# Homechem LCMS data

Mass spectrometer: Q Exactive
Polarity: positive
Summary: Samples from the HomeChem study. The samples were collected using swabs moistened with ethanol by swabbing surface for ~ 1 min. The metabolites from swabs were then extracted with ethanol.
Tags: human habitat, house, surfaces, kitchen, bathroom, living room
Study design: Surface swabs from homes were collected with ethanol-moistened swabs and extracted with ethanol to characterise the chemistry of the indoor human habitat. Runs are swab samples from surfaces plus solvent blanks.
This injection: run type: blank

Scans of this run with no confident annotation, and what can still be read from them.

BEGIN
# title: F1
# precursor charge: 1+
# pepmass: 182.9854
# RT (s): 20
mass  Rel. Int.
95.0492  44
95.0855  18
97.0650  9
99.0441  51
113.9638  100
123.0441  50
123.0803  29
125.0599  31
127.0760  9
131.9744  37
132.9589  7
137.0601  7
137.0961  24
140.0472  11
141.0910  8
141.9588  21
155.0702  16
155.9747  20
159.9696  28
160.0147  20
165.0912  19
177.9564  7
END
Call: Reads as iron adduct ion (FeC5H7N2O2+). This scan alone may not settle the call.

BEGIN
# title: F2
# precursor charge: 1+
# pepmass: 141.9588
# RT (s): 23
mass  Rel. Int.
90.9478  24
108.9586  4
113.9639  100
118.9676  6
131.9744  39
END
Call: Reads as inorganic or metal-containing ion.

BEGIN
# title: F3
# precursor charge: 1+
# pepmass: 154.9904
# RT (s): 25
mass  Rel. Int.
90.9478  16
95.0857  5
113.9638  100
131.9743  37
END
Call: Reads as iron adduct ion (FeC4H7N2O+).

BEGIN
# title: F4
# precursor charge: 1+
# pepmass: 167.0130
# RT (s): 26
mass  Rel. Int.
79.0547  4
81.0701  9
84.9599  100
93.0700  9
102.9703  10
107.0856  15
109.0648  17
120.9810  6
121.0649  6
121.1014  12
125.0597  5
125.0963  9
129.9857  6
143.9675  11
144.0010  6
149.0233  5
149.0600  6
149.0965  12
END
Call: Reads as calcium adduct ion (CaC5H7N2O2+).

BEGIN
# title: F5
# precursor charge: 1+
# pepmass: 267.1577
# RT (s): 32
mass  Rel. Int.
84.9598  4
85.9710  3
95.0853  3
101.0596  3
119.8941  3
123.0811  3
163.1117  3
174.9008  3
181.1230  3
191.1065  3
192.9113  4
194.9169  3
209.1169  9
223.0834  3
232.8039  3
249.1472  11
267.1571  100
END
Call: Tentative composition C15H23O4+. The call may need more than this one scan.
Chance of each structure: 8% CC1=COC2OC3(C)CCC4C(C)CCC1C24OO3 as [M+H]+; 5% Dihydroartemisinin, CC1CCC2C(C)C(O)OC3OC4(C)CCC1C32OO4 as [M+H-H2O]+; 87% something else
Annotated peaks: m/z 95.0853 C7H11+; m/z 101.0596 C5H9O2+; m/z 123.0811 C8H11O+; m/z 163.1117 C11H15O+; m/z 181.1230 C11H17O2+ (loss of C4H6O2); m/z 191.1065 C12H15O2+ (loss of C3H8O2); m/z 209.1169 C12H17O3+ (loss of C3H6O); m/z 249.1472 C15H21O3+ (loss of H2O); m/z 267.1571 precursor

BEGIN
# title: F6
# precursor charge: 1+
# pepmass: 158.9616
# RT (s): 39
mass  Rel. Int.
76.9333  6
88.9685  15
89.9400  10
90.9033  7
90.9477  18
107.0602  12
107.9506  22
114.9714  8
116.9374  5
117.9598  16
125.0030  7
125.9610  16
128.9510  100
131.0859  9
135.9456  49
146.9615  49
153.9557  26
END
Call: Reads as inorganic or metal-containing ion.

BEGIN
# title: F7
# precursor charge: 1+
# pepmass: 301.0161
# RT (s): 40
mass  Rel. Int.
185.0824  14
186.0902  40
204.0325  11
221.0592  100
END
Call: Losses from the precursor: SO3 to 221.0592. Candidate ion formulas, none certain: C10H10ClN4O3S+ (96% of fragment height).

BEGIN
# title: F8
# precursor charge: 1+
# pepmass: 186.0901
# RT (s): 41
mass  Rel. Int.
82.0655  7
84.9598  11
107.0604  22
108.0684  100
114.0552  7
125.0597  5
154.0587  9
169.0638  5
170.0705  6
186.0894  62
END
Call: By mass alone: 82.0655 C5H8N+.

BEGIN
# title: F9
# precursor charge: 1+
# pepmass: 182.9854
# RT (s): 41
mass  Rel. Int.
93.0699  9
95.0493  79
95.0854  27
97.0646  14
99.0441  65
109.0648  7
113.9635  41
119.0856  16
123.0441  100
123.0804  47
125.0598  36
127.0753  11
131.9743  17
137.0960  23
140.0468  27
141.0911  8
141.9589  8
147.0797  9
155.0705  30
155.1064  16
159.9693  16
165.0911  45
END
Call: Reads as iron adduct ion (FeC5H7N2O2+). This scan alone may not settle the call.

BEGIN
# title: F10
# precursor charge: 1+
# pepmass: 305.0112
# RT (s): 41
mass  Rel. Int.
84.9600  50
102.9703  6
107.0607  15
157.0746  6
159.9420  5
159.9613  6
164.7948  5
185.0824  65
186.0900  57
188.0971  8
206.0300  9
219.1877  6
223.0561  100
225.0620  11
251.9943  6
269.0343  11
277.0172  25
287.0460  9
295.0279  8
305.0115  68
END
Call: Losses from the precursor: CO to 277.0172, HCl to 269.0343.

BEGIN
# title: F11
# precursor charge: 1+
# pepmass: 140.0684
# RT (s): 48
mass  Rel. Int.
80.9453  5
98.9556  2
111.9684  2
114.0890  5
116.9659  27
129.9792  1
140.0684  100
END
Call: Reads as inorganic or metal-containing ion.

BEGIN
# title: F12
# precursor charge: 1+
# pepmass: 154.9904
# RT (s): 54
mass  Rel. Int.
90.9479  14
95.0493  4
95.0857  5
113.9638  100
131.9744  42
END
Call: Reads as iron adduct ion (FeC4H7N2O+).

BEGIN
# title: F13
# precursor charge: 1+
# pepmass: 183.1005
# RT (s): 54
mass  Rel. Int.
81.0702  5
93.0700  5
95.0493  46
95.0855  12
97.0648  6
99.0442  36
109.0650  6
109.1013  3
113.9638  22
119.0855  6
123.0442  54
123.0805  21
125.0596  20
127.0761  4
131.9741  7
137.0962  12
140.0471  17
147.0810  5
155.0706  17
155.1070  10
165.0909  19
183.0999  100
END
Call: Losses from the precursor: H2O to 165.0909, C2H4O2 to 123.0805, CH2O2 + H2O to 119.0855. Candidate ion formulas, none certain: C10H15O3+ (90% of fragment height). Under C10H15O3+: assigned ions: 165.0909 C10H13O2+, 155.1070 C9H15O2+, 155.0706 C8H11O3+, 147.0810 C10H11O+, 137.0962 C9H13O+, 127.0761 C7H11O2+, 125.0596 C7H9O2+, 123.0805 C8H11O+, 123.0442 C7H7O2+, 119.0855 C9H11+, 109.1013 C8H13+, 109.0650 C7H9O+, 99.0442 C5H7O2+, 97.0648 C6H9O+, 95.0855 C7H11+, 95.0493 C6H7O+, 93.0700 C7H9+, 81.0702 C6H9+. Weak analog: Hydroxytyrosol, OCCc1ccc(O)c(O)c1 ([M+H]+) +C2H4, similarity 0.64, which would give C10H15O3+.

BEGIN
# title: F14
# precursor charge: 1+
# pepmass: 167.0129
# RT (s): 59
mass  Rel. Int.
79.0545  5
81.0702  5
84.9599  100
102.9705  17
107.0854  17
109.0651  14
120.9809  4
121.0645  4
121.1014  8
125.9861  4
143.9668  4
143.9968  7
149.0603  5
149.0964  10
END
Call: Reads as calcium adduct ion (CaC5H7N2O2+).

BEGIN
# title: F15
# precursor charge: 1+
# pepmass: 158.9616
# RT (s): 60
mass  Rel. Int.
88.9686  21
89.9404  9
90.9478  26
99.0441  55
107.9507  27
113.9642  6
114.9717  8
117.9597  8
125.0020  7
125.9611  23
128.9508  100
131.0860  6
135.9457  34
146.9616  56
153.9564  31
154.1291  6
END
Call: Reads as inorganic or metal-containing ion.

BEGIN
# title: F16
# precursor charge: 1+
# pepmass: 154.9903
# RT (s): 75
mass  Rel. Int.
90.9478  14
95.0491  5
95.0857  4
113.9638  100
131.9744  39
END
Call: Reads as iron adduct ion (FeC4H7N2O+).

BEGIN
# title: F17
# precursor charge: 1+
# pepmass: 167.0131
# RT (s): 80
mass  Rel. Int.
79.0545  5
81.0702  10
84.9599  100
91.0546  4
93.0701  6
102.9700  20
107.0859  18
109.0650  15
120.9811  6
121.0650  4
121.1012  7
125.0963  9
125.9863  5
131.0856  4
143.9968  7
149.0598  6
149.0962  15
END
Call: Reads as calcium adduct ion (CaC5H7N2O2+).

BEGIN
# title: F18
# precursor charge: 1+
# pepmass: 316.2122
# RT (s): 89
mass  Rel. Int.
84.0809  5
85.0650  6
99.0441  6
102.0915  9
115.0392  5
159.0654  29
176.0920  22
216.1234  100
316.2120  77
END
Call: [M+H]+ of C16H29NO5; best candidate, uncertain: COC(=O)CCC(=O)OCCN1C(C)(C)CC(O)CC1(C)C.
Chance of each structure for C16H29NO5 [M+H]+: 66% COC(=O)CCC(=O)OCCN1C(C)(C)CC(O)CC1(C)C; 6% C=C(CC(=O)OC)OOCCN1C(C)(C)CC(O)CC1(C)C; 3% COC(=O)CCC(=O)OCCN1C(C)(C)CCC(O)C1(C)C; 25% something else
Annotated peaks: m/z 84.0809 C5H10N+; m/z 85.0650 C5H9O+; m/z 99.0441 C5H7O2+; m/z 102.0915 C5H12NO+; m/z 115.0392 C5H7O3+; m/z 159.0654 C7H11O4+; m/z 176.0920 C7H14NO4+; m/z 216.1234 C10H18NO4+; m/z 316.2120 precursor

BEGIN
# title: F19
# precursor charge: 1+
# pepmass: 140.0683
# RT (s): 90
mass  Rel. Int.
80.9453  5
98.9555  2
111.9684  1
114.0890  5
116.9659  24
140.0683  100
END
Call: Reads as inorganic or metal-containing ion.

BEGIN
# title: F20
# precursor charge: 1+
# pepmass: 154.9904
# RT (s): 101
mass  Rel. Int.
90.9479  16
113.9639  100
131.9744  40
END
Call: Reads as iron adduct ion (FeC4H7N2O+).

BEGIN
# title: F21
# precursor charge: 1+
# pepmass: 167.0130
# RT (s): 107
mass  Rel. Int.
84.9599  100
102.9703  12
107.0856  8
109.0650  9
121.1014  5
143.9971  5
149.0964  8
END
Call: Reads as calcium adduct ion (CaC5H7N2O2+).

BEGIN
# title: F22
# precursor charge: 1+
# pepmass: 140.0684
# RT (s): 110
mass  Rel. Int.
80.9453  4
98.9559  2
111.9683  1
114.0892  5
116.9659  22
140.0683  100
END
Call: Reads as inorganic or metal-containing ion.
